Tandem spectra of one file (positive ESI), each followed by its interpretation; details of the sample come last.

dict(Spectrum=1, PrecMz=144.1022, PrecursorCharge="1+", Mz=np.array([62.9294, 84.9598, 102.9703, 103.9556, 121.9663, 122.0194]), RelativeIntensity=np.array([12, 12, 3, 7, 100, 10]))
Tentative composition C7H14NO2+. Much of the strong signal is not assigned to this ion. Observed at 2.1 min.

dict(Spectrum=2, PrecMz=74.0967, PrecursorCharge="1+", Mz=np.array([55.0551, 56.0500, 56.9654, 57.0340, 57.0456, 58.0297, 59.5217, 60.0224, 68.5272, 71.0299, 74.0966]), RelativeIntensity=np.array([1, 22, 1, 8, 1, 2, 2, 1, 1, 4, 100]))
Tentative composition C4H12N+. This scan alone may not settle the call. Observed at 2.2 min.

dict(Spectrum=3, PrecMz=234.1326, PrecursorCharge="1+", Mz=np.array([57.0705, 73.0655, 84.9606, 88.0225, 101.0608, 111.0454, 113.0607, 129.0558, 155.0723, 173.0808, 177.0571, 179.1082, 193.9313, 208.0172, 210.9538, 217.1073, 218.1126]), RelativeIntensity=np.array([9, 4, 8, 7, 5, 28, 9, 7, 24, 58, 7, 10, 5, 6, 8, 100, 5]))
[M+NH4]+ of C10H16O5, probably Lactone G (AA-DEG), O=C1CCCCC(=O)OCCOCCO1. Confidence 0.82. Observed at 2.0 min.
Annotated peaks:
  217.1073: C10H17O5+ loss of NH3
  173.0808: C8H13O4+ loss of C2H7NO
  155.0723: C8H11O3+ loss of C2H9NO2
  129.0558: C6H9O3+ loss of C4H11NO2
  113.0607: C6H9O2+ loss of C4H11NO3
  111.0454: C6H7O2+ loss of C4H13NO3
  101.0608: C5H9O2+ loss of C5H11NO3
  73.0655: C4H9O+ loss of C6H11NO4
  57.0705: C4H9+ loss of C6H11NO5
Candidates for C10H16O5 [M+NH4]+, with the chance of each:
  Lactone G (AA-DEG), O=C1CCCCC(=O)OCCOCCO1 (82%)
  not listed (18%)

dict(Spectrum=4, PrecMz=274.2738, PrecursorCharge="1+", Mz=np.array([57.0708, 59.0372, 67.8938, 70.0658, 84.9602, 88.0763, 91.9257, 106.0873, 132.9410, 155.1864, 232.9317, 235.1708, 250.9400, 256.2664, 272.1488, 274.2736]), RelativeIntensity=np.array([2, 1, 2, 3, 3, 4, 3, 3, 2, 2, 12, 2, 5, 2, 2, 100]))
Tentative composition C16H36NO2+. Observed at 3.4 min.

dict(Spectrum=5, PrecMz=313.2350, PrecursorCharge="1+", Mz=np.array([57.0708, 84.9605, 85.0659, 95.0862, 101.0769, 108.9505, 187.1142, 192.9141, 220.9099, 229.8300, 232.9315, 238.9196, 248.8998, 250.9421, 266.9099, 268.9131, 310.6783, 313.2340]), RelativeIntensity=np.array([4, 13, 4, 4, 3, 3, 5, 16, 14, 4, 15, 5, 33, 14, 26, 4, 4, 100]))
The ion is C16H34NaO4+. This ion alone may not settle the call. Much of the strong signal is not assigned to this ion. Observed at 3.6 min.

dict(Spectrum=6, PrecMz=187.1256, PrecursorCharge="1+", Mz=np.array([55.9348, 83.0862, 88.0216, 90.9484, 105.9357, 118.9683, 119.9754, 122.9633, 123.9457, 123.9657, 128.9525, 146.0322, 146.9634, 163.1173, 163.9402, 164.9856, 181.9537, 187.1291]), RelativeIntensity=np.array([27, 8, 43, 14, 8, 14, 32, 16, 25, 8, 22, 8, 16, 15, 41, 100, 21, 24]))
Tentative composition C9H19N2S+. This spectrum alone may not be enough to confirm it. Much of the strong signal is not assigned to this ion. Observed at 3.4 min.

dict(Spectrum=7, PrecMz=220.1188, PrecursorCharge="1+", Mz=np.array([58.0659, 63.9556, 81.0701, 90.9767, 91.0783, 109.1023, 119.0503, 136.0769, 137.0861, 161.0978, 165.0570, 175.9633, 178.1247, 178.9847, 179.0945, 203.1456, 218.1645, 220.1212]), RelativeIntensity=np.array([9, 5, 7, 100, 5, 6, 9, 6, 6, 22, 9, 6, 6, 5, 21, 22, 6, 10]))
Tentative composition C10H14N5O+. This ion alone may not settle the call. Observed at 3.3 min.

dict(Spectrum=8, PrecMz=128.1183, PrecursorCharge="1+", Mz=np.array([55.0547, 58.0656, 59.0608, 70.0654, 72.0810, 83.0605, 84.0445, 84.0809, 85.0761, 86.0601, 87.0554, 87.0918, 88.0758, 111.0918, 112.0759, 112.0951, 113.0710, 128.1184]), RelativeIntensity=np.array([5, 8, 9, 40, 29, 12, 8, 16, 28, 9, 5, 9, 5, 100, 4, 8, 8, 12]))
The ion is C6H14N3+. This scan alone may not settle the call. Confidence 0.95. Observed at 3.2 min.
Annotated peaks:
  128.1184: C6H14N3+ precursor
  111.0918: C6H11N2+ loss of NH3
  87.0918: C4H11N2+ loss of C2H3N
  85.0761: C4H9N2+ loss of C2H5N
  84.0809: C5H10N+ loss of CH4N2
  83.0605: C4H7N2+ loss of C2H7N
  72.0810: C4H10N+ loss of C2H4N2
  70.0654: C4H8N+ loss of C2H6N2
  59.0608: C2H7N2+ loss of C4H7N
  58.0656: C3H8N+ loss of C3H6N2
  55.0547: C4H7+ loss of C2H7N3

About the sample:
Mass spectrometer: Q-Exactive
Method: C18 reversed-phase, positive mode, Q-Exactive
Run type: blank
Study: Mouse Blood Metabolites
